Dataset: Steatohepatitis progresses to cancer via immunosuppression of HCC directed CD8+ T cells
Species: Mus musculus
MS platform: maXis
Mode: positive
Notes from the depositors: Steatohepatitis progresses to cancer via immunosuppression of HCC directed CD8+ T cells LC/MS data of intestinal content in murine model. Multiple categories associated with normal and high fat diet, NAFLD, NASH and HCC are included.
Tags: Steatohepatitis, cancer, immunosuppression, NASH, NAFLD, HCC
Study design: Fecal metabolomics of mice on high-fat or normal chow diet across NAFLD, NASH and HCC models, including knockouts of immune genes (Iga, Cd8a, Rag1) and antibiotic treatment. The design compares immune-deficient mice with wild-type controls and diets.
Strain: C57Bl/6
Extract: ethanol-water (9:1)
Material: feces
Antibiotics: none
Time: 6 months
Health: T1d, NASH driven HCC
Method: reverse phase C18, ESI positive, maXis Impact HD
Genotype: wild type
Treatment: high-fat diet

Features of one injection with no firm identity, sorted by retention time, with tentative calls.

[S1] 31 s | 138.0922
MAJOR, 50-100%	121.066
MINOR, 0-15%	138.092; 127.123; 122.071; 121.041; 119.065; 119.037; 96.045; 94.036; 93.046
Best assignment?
Precursor loses NH3 to 121.066. By mass alone: 121.066 C8H9O+.

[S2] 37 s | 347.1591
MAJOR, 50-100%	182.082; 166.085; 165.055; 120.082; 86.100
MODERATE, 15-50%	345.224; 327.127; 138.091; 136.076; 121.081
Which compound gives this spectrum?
Best ion formula, uncertain: C18H23N2O5+. A better scan would help confirm this.

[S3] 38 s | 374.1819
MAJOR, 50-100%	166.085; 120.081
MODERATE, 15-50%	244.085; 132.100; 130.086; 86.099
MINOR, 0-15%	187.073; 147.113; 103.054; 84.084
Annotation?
By mass alone: 147.113 C6H15N2O2+, 120.081 C8H10N+, 103.054 C8H7+. Often a marker: 120.081 (phenylalanine immonium); isomers are possible.

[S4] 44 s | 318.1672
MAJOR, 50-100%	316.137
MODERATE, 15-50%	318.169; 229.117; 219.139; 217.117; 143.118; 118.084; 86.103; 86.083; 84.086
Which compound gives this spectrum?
By mass alone: 143.118 C7H15N2O+.

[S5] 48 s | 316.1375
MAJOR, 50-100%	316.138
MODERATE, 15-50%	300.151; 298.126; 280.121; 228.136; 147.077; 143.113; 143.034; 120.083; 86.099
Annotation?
Composition C12H23NNaO7+; not identified further. Another ion of the same compound would help confirm this.

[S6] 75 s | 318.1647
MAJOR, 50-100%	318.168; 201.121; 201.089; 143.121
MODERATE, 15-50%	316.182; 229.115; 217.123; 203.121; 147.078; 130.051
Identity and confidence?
Best ion formula, uncertain: C13H24N3O6+. A better scan would help confirm this.

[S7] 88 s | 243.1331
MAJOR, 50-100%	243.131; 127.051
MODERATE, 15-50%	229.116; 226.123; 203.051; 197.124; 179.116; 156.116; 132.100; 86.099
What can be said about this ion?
Composition C11H19N2O4+; not identified further. A better scan would help confirm this.

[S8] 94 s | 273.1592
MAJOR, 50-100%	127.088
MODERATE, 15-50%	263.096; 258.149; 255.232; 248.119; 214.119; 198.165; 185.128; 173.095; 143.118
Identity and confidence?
Not annotated.

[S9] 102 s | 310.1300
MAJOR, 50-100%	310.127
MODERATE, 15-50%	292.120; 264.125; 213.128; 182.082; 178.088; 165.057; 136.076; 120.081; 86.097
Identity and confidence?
Precursor loses H2O to 292.120, CH2O2 to 264.125, C5H8O4 to 178.088. By mass alone: 136.076 C8H10NO+, 120.081 C8H10N+, 86.097 C5H12N+. Often a marker: 136.076 (tyrosine immonium), 120.081 (phenylalanine immonium), 86.097 (leucine or isoleucine immonium); isomers are possible.

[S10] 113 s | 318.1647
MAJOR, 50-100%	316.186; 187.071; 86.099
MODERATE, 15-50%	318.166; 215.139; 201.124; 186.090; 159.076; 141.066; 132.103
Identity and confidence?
Ion C13H24N3O6+, likely [M+H]+ of C13H23N3O6; structure open. Confidence 0.96.
Peaks: 141.066 C6H9N2O2+; 159.076 C6H11N2O3+; 187.071 C7H11N2O4+; 201.124 C9H17N2O3+; 215.139 C10H19N2O3+; 318.166 C13H24N3O6+ (precursor)

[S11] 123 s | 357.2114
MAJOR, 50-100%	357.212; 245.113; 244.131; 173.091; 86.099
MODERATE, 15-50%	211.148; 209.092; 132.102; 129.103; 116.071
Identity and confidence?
Best ion formula, uncertain: C16H29N4O5+. A better scan would help confirm this.

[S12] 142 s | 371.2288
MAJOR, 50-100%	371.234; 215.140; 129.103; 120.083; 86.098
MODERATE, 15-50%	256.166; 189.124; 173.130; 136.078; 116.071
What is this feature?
By mass alone: 129.103 C6H13N2O+, 116.071 C5H10NO2+.

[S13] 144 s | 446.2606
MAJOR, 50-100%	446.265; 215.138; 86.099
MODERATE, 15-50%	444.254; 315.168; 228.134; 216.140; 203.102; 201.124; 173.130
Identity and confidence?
No confident match or formula.

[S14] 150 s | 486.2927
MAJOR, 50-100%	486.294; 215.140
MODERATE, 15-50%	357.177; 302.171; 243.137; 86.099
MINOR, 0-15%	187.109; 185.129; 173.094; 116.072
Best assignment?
Ion C22H40N5O7+, likely [M+H]+ of C22H39N5O7; structure open. Class: Polypeptides. A better scan would help confirm this. Confidence 0.88.
Structure candidates for C22H39N5O7 [M+H]+, most likely first: CC(C)CC(N)C(=O)NC(C)C(=O)NC(CO)C(=O)N1CCCC1C(=O)NC(C(=O)O)C(C)C (in silico): 0.07; CC(C)CC(NC(=O)C(C)N)C(=O)NC(CO)C(=O)N1CCCC1C(=O)NC(C(=O)O)C(C)C (in silico): 0.03; other: 0.90
Peaks: 116.072 C5H10NO2+; 173.094 C10H11N3+•; 185.129 C9H17N2O2+; 187.109 C8H15N2O3+; 215.140 C10H19N2O3+; 243.137 C14H17N3O+•; 302.171 C13H24N3O5+; 357.177 C15H25N4O6+; 486.294 C22H40N5O7+ (precursor)

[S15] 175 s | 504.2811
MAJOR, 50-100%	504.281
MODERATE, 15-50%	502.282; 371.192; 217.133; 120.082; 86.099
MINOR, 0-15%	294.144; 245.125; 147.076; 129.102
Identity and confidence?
Best ion formula, uncertain: C25H38N5O6+. Confidence 0.57.
Peaks: 120.082 C8H10N+; 129.102 C6H13N2O+; 147.076 C5H11N2O3+; 217.133 C13H17N2O+; 245.125 C9H17N4O4+; 371.192 C16H27N4O6+; 504.281 C25H38N5O6+ (precursor)

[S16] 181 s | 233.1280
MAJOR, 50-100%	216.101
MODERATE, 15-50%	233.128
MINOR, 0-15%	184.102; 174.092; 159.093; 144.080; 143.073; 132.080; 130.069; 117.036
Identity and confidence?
Composition C13H17N2O2+; not identified further. A better scan would help confirm this.

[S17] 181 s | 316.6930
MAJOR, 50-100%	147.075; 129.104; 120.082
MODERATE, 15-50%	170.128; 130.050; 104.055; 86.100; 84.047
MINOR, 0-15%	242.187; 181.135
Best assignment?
Not annotated.

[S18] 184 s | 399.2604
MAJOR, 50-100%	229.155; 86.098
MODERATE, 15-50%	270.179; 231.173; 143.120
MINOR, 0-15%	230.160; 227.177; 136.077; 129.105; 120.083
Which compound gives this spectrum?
Best ion formula, uncertain: C19H35N4O5+. Confidence 0.83.
Peaks: 136.077 C8H10NO+; 227.177 C12H23N2O2+; 229.155 C11H21N2O3+; 231.173 C14H21N3+•

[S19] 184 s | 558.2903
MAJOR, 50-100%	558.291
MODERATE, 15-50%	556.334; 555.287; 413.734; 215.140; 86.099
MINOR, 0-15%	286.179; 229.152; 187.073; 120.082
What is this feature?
Best ion formula, uncertain: C26H41N5NaO7+. Another ion of the same compound would help confirm this.

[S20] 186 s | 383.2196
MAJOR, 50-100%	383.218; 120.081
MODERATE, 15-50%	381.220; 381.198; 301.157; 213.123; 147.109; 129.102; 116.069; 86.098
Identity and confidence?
By mass alone: 120.081 C8H10N+. Often a marker: 120.081 (phenylalanine immonium); isomers are possible.

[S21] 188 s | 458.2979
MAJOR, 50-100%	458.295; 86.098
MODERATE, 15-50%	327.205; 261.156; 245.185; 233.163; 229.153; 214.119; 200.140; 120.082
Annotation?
By mass alone: 120.082 C8H10N+. Often a marker: 120.082 (phenylalanine immonium); isomers are possible.

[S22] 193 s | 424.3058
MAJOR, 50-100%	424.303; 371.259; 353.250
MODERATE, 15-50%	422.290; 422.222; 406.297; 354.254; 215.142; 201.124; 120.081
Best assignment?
Precursor loses H2O to 406.297. By mass alone: 120.081 C8H10N+. Often a marker: 120.081 (phenylalanine immonium); isomers are possible.

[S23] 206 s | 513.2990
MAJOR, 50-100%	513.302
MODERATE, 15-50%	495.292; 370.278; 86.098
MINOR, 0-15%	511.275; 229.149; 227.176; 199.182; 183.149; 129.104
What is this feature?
No confident match or formula.

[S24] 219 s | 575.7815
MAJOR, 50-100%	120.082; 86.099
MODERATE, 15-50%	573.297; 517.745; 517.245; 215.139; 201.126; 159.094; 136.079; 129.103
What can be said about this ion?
By mass alone: 129.103 C6H13N2O+, 120.082 C8H10N+. Often a marker: 120.082 (phenylalanine immonium); isomers are possible.

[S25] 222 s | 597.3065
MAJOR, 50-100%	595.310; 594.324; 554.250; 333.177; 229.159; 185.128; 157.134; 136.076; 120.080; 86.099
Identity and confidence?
By mass alone: 157.134 C8H17N2O+.

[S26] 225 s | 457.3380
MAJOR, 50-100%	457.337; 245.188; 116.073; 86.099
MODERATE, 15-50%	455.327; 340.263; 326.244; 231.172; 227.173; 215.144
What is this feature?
Best ion formula, uncertain: C23H45N4O5+. A better scan would help confirm this.

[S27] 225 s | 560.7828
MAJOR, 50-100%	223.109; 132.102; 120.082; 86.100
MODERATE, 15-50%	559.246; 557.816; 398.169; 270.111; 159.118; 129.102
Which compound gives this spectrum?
By mass alone: 159.118 C12H15+.

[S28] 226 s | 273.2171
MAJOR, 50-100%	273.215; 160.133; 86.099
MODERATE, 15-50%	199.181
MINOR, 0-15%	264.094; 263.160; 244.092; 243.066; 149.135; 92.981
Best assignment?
Not annotated.

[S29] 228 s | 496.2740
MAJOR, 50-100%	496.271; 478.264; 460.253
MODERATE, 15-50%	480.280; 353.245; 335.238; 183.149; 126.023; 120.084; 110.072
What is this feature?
Precursor loses H2O to 478.264, 2 H2O to 460.253. By mass alone: 110.072 C5H8N3+. Often a marker: 110.072 (histidine immonium); isomers are possible.

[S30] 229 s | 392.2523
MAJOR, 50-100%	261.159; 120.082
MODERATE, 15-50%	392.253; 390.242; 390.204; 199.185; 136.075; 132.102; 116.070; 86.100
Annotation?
Best ion formula, uncertain: C21H34N3O4+. A better scan would help confirm this. Some main peaks are unassigned, so the spectrum may be mixed.
